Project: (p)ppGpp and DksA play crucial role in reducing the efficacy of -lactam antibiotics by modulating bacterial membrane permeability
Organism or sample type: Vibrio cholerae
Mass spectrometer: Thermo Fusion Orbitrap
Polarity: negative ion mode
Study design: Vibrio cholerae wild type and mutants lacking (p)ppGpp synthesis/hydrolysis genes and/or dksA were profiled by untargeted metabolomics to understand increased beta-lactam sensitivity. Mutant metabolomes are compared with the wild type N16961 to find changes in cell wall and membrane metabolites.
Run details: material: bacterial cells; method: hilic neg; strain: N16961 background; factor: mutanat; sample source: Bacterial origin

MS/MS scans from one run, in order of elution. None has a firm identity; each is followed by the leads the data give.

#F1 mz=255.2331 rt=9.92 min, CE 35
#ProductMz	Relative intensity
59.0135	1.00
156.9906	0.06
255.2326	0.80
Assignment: Ion C16H31O2-, likely [M-H]- of C16H32O2; structure open.
Chance of each structure for C16H32O2 [M-H]-: Tetradecyl acetate, CCCCCCCCCCCCCCOC(C)=O, p=0.13 | tetradecan-2-yl acetate, CCCCCCCCCCCCC(C)OC(C)=O, p=0.03 | not listed, p=0.84
Annotated peaks: m/z 59.0135 C2H3O2- | m/z 255.2326 C16H31O2- precursor

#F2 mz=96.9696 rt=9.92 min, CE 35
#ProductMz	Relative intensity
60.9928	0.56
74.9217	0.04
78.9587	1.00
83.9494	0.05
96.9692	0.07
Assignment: Likely inorganic or metal-containing ion.

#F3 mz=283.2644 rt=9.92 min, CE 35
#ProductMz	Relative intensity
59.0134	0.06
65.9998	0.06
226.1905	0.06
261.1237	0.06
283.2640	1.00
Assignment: Ion C18H35O2-, likely [M-H]- of C18H36O2; structure open.

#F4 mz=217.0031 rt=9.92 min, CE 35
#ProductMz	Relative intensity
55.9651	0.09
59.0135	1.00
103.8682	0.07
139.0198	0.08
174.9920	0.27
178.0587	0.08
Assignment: Losses from the precursor: C2H2O to 174.9920. Formula candidates: C4H11O6P2- 0.13. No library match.

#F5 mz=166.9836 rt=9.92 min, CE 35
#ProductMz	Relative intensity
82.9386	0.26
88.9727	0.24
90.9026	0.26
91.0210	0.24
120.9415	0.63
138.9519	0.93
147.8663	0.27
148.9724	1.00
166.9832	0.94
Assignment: Likely inorganic or metal-containing ion. A better scan would help confirm this.

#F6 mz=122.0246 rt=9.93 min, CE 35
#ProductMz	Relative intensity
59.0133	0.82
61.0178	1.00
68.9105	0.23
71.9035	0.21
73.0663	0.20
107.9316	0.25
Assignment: Ion formula probably C6H4NO2-. A better scan would help confirm this.

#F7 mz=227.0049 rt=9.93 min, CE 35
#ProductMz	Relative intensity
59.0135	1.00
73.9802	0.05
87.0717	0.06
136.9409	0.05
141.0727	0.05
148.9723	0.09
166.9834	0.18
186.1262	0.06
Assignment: No confident formula. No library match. The spectrum may be mixed.

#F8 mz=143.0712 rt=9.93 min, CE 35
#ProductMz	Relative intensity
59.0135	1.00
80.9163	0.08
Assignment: Ion C7H11O3-, likely [M-H]- of C7H12O3; structure open. The spectrum may be mixed.
Annotated peaks: m/z 59.0135 C2H3O2-
